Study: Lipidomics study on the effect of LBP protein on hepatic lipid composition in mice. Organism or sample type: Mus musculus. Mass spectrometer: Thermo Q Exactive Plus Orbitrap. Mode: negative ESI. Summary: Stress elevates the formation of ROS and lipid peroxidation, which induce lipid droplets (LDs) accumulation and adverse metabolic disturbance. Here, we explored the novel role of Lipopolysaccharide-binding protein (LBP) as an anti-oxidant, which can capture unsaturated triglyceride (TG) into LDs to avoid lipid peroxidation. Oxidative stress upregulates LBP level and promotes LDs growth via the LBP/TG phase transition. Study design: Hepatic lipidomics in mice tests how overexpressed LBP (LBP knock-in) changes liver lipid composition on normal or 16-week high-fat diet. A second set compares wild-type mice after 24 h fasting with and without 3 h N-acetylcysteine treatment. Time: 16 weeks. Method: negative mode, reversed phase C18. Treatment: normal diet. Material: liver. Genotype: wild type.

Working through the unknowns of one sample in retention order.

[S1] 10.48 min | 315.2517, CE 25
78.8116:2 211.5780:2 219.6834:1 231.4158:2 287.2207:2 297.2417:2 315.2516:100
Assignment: The ion is C18H35O4-. This scan alone may not settle the call.

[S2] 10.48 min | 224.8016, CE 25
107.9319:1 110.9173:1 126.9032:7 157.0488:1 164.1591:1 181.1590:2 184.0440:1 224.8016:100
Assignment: Reads as inorganic or metal-containing ion. (p = 0.80)

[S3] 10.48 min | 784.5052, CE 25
255.2310:42[C16H31O2-] 281.2466:100[C18H33O2-] 452.2740:5[C21H43NO7P-] 716.5200:54[C39H75NO8P- (CHNaO2 lost)]
Assignment: A weak lead: PE 34:1, C39H76NO8P, [M-H+HCOONa]-. Another ion of the same compound would help confirm this. (p = 0.69)
